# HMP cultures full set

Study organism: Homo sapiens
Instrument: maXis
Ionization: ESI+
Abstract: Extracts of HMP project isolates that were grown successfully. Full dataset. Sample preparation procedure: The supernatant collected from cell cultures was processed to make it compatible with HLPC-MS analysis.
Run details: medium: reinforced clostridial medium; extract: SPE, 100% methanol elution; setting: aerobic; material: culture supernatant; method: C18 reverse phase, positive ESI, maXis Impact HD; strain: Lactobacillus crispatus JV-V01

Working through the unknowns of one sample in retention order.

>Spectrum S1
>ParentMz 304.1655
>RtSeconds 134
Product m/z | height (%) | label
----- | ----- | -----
84.044 | 77 | C4H6NO+
84.081 | 73 | C5H10N+
86.060 | 18 | C4H8NO+
86.095 | 56 | 
88.038 | 17 | C3H6NO2+
102.053 | 15 | 
110.071 | 18 | C5H8N3+
116.071 | 27 | C5H10NO2+
120.080 | 33 | 
128.075 | 22 | 
129.100 | 34 | 
130.052 | 27 | C8H6N2+•
136.074 | 79 | C8H10NO+
146.061 | 15 | 
152.082 | 18 | 
159.092 | 76 | C10H11N2+
169.133 | 15 | C9H17N2O+
188.072 | 39 | 
197.129 | 79 | 
198.130 | 18 | 
205.095 | 26 | C11H13N2O2+ (C5H9NO lost)
227.107 | 44 | C15H15O2+ (CH7N3O lost)
233.131 | 22 | 
244.129 | 100 | 
261.120 | 22 | 
262.110 | 17 | 
272.170 | 20 | 
287.142 | 47 | 
Result: Ion formula C16H22N3O3+; adduct and structure open. A better scan would help confirm this.

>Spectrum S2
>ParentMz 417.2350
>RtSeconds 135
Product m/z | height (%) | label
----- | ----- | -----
84.042 | 31 | 
84.079 | 33 | C5H10N+
86.060 | 22 | C4H8NO+
86.095 | 100 | C5H12N+
101.067 | 16 | 
102.054 | 11 | C4H8NO2+
110.071 | 47 | C5H8N3+
112.085 | 14 | C5H10N3+
116.070 | 18 | C5H10NO2+
120.080 | 22 | 
127.086 | 22 | C6H11N2O+
129.101 | 43 | C6H13N2O+
145.060 | 12 | C5H9N2O3+
152.058 | 14 | C7H8N2O2+•
155.082 | 12 | C7H11N2O2+
183.152 | 14 | 
201.124 | 11 | C12H15N3+•
203.105 | 11 | C13H15O2+
215.119 | 13 | 
215.138 | 14 | C10H19N2O3+
233.133 | 25 | 
242.116 | 15 | C15H16NO2+
296.175 | 11 | 
300.149 | 11 | 
321.666 | 10 | 
347.173 | 12 | 
358.693 | 13 | 
417.229 | 14 | precursor
Result: Best ion formula, uncertain: C18H33N4O7+. This spectrum alone may not be enough to confirm it.

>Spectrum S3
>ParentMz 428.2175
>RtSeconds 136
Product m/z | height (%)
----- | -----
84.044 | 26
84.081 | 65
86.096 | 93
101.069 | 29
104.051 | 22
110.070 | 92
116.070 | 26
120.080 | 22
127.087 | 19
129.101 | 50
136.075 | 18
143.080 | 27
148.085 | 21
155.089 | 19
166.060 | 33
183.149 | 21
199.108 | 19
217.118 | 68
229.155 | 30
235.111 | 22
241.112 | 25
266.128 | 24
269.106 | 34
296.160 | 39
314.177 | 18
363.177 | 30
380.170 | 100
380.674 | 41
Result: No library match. Formula candidates: C23H30N3O5+ (83% of fragment height). Low-mass fragments fit 127.087 C6H11N2O+, 116.070 C5H10NO2+, 86.096 C5H12N+, 84.081 C5H10N+, 84.044 C4H6NO+. Commonly read as 86.096 (leucine or isoleucine immonium), 84.081 (lysine or pipecolate immonium), 84.044 (glutamate or glutamine fragment), though other structures fit.

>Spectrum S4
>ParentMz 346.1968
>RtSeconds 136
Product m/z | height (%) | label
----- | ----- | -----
83.063 | 9 | 
84.082 | 49 | 
86.095 | 100 | C5H12N+
110.069 | 40 | 
114.068 | 14 | 
116.072 | 9 | 
120.077 | 23 | 
127.048 | 9 | 
129.102 | 40 | C6H13N2O+
132.101 | 29 | C6H14NO2+
141.105 | 18 | 
155.083 | 9 | 
159.076 | 17 | C6H11N2O3+
166.085 | 12 | C9H12NO2+
167.095 | 16 | 
173.091 | 11 | C7H13N2O3+
175.122 | 11 | C11H15N2+
181.068 | 13 | 
187.108 | 65 | C8H15N2O3+
215.102 | 65 | C9H15N2O4+
216.118 | 10 | 
226.125 | 15 | 
244.166 | 25 | C11H22N3O3+
247.130 | 76 | 
272.138 | 18 | 
304.790 | 9 | 
333.185 | 10 | 
343.212 | 9 | 
Result: Best ion formula, uncertain: C15H28N3O6+.
Candidates for C15H27N3O6 [M+H]+, with the chance of each: Val-Asp-Ile, CCC(C)C(NC(=O)C(CC(=O)O)NC(=O)C(N)C(C)C)C(=O)O: 10% | Val-Asp-Leu, CC(C)CC(NC(=O)C(CC(=O)O)NC(=O)C(N)C(C)C)C(=O)O: 5% | Asp-Val-Ile, CCC(C)C(NC(=O)C(NC(=O)C(N)CC(=O)O)C(C)C)C(=O)O: 4% | other: 81%

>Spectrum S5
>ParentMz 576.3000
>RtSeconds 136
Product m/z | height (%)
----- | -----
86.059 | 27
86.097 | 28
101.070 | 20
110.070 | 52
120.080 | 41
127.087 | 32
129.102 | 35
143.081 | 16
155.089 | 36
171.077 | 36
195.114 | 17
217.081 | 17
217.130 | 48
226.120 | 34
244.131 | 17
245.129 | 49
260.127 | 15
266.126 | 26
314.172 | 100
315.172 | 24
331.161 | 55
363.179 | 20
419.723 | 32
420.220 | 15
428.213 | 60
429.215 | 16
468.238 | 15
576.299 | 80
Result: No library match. No confident formula. Low-mass fragments fit 101.070 C4H9N2O+, 86.097 C5H12N+, 86.059 C4H8NO+. Commonly read as 86.097 (leucine or isoleucine immonium), though other structures fit.

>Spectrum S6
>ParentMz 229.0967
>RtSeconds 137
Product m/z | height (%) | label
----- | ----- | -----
115.054 | 9 | C9H7+
142.065 | 7 | C10H8N+ (C3H5NO2 lost)
168.065 | 5 | 
181.098 | 3 | 
182.087 | 6 | 
183.091 | 100 | C12H11N2+ (CH2O2 lost)
184.095 | 13 | 
229.097 | 71 | precursor
Result: [M+H]+ of C13H12N2O2; best candidate, uncertain: CC1=NC(C(=O)O)Cc2c1[nH]c1ccccc21. A better scan would help confirm this.
Candidates for C13H12N2O2 [M+H]+, with the chance of each: CC1=NC(C(=O)O)Cc2c1[nH]c1ccccc21: 56% | other: 44%

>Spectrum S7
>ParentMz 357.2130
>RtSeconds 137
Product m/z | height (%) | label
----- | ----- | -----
84.044 | 38 | C4H6NO+
84.080 | 65 | C5H10N+
86.096 | 100 | C5H12N+
101.105 | 9 | 
102.056 | 12 | 
110.070 | 16 | C5H8N3+
115.086 | 10 | C5H11N2O+
120.079 | 22 | 
129.101 | 80 | C6H13N2O+
130.049 | 20 | C5H8NO3+
143.117 | 11 | C7H15N2O+
148.059 | 52 | 
159.092 | 13 | C10H11N2+
169.133 | 9 | C9H17N2O+
183.106 | 11 | 
183.148 | 14 | C10H19N2O+
189.125 | 8 | 
197.129 | 9 | 
198.127 | 18 | C14H16N+
211.148 | 15 | 
213.149 | 13 | C12H21O3+
226.121 | 41 | C15H16NO+
228.168 | 11 | C11H22N3O2+
243.139 | 10 | 
261.146 | 24 | C14H19N3O2+•
261.172 | 9 | 
339.202 | 25 | C16H27N4O4+ (H2O lost)
342.251 | 8 | 
Result: Likely formula C16H28N4O5 ([M+H]+, ion C16H29N4O5+).

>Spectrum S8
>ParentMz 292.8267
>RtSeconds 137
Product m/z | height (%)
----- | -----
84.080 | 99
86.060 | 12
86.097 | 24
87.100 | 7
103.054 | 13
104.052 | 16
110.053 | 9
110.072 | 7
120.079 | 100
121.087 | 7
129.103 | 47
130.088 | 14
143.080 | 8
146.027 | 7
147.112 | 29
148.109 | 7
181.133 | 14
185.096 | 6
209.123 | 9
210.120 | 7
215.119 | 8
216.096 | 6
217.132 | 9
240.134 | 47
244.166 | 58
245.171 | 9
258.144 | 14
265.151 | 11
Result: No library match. No confident formula. Low-mass fragments fit 86.097 C5H12N+, 86.060 C4H8NO+, 84.080 C5H10N+. Commonly read as 86.097 (leucine or isoleucine immonium), 84.080 (lysine or pipecolate immonium), though other structures fit.

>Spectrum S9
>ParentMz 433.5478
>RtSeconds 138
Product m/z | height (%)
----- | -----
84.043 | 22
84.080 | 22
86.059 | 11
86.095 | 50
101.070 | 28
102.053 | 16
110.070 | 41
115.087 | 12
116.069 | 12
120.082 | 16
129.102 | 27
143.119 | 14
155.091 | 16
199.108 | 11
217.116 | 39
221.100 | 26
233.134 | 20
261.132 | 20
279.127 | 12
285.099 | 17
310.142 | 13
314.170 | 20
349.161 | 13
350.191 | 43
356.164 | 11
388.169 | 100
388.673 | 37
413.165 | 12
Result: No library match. No confident formula. Low-mass fragments fit 115.087 C5H11N2O+, 101.070 C4H9N2O+, 86.059 C4H8NO+, 84.080 C5H10N+. Commonly read as 84.080 (lysine or pipecolate immonium), though other structures fit.

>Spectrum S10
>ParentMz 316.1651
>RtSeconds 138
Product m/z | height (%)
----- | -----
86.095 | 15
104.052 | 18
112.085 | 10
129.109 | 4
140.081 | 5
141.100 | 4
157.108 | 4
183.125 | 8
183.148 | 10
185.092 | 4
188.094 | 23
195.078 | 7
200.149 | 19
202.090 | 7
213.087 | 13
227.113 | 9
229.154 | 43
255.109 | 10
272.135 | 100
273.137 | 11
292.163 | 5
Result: Best ion formula, uncertain: C17H22N3O3+. This ion alone may not settle the call.

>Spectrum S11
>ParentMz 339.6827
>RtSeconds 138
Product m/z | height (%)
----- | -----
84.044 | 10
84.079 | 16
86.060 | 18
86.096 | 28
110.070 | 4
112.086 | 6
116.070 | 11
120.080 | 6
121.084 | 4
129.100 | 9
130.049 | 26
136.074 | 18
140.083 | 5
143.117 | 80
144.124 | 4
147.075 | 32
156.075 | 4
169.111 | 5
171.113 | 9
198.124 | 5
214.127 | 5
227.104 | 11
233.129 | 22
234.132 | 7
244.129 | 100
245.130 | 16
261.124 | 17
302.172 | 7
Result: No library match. No confident formula. Low-mass fragments fit 130.049 C5H8NO3+, 116.070 C5H10NO2+, 86.096 C5H12N+, 86.060 C4H8NO+, 84.079 C5H10N+, 84.044 C4H6NO+. Commonly read as 86.096 (leucine or isoleucine immonium), 84.079 (lysine or pipecolate immonium), though other structures fit.

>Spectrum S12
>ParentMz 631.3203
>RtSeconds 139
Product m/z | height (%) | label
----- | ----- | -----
84.081 | 5 | C5H10N+
86.058 | 4 | 
86.095 | 4 | C5H12N+
112.086 | 3 | C5H10N3+
120.080 | 7 | 
127.086 | 5 | C6H11N2O+
129.102 | 16 | C6H13N2O+
130.050 | 5 | C5H8NO3+
143.081 | 3 | C6H11N2O2+
147.075 | 11 | C5H11N2O3+
155.081 | 3 | C7H11N2O2+
171.076 | 5 | C7H11N2O3+
183.124 | 8 | C8H15N4O+
185.090 | 3 | 
213.089 | 4 | 
222.123 | 3 | C11H16N3O2+
227.110 | 10 | 
229.155 | 9 | C11H21N2O3+
240.135 | 4 | 
244.129 | 36 | 
245.130 | 5 | 
255.109 | 8 | 
272.135 | 7 | 
369.192 | 3 | 
375.182 | 3 | 
387.205 | 3 | 
391.197 | 6 | 
631.325 | 100 | precursor
Result: Likely formula C26H46N8O8S ([M+H]+, ion C26H47N8O8S+). A better scan would help confirm this.

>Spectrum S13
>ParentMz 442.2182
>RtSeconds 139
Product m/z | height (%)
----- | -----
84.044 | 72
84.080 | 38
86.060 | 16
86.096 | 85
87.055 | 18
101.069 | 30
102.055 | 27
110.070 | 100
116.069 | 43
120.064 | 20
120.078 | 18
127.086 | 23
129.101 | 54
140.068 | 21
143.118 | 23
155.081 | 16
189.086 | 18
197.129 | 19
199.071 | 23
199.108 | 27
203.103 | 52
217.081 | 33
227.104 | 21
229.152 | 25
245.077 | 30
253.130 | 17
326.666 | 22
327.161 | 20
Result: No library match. No confident formula. Low-mass fragments fit 143.118 C7H15N2O+, 102.055 C4H8NO2+, 87.055 C3H7N2O+, 86.096 C5H12N+, 86.060 C4H8NO+, 84.080 C5H10N+, 84.044 C4H6NO+. Commonly read as 86.096 (leucine or isoleucine immonium), 84.080 (lysine or pipecolate immonium), 84.044 (glutamate or glutamine fragment), though other structures fit.

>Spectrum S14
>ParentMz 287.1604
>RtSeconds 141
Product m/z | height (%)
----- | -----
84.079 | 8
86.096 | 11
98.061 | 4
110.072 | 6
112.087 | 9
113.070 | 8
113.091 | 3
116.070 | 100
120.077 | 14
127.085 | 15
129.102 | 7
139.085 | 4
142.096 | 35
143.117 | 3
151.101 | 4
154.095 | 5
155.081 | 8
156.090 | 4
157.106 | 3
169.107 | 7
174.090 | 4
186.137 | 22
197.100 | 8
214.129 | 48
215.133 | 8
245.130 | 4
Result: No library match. No confident formula. Low-mass fragments fit 129.102 C6H13N2O+, 116.070 C5H10NO2+, 113.070 C5H9N2O+, 86.096 C5H12N+, 84.079 C5H10N+.

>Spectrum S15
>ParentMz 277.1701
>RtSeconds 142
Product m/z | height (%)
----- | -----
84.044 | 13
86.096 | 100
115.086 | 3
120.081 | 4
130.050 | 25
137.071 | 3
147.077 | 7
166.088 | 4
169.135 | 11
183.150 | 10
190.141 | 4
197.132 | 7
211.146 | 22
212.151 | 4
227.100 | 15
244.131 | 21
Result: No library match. Formula candidates: C19H21N2+ (34% of fragment height). Low-mass fragments fit 86.096 C5H12N+, 84.044 C4H6NO+. Commonly read as 86.096 (leucine or isoleucine immonium), though other structures fit.

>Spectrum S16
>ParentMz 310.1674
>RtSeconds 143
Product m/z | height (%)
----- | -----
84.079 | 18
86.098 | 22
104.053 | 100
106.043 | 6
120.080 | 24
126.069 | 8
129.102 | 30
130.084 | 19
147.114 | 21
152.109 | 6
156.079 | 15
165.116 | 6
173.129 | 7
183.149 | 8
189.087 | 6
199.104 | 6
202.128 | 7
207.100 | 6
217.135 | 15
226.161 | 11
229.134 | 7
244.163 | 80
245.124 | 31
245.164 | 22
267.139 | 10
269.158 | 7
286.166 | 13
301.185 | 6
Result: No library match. No confident formula. Low-mass fragments fit 84.079 C5H10N+. Commonly read as 84.079 (lysine or pipecolate immonium), though other structures fit.

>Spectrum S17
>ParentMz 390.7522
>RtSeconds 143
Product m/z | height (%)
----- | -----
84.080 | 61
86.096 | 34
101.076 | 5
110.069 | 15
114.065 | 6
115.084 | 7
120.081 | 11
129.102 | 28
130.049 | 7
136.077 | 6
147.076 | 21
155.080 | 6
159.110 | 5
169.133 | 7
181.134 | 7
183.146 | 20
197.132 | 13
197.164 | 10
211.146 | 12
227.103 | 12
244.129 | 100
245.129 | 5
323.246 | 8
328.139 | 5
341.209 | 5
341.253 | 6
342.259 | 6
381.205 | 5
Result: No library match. No confident formula. Low-mass fragments fit 130.049 C5H8NO3+, 114.065 C4H8N3O+, 86.096 C5H12N+, 84.080 C5H10N+. Commonly read as 86.096 (leucine or isoleucine immonium), 84.080 (lysine or pipecolate immonium), though other structures fit.

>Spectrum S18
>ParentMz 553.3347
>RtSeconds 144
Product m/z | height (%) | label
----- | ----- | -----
86.097 | 17 | C5H12N+
98.060 | 5 | C5H8NO+
110.071 | 6 | C5H8N3+
120.081 | 7 | 
127.084 | 4 | 
129.100 | 4 | 
133.063 | 3 | 
136.075 | 4 | 
143.081 | 4 | C6H11N2O2+
143.117 | 5 | C7H15N2O+
147.076 | 13 | C5H11N2O3+
155.082 | 7 | 
156.072 | 4 | 
169.133 | 4 | C9H17N2O+
171.075 | 8 | C7H11N2O3+
183.150 | 9 | C10H19N2O+
211.144 | 11 | C11H19N2O2+
226.121 | 3 | 
244.129 | 100 | C10H18N3O4+
245.114 | 9 | 
245.130 | 8 | 
310.209 | 8 | 
343.194 | 6 | 
401.205 | 4 | 
407.264 | 3 | 
550.276 | 4 | 
551.319 | 4 | 
553.334 | 75 | precursor
Result: Likely formula C26H44N6O7 ([M+H]+, ion C26H45N6O7+). A better scan would help confirm this.
Candidates for C26H44N6O7 [M+H]+, with the chance of each: CC(C)CC(N)C(=O)N1CCCC1C(=O)NC(C(=O)N1CCCC1C(=O)NC(CCC(N)=O)C(=O)O)C(C)C: 24% | other: 76%

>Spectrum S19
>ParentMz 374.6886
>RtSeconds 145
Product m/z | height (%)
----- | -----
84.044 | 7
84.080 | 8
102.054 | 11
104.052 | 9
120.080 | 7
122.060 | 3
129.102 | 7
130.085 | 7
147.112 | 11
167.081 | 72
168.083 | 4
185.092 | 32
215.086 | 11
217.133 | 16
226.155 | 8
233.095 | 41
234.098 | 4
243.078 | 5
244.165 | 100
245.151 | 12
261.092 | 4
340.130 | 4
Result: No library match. No confident formula. Low-mass fragments fit 129.102 C6H13N2O+, 102.054 C4H8NO2+, 84.080 C5H10N+, 84.044 C4H6NO+.
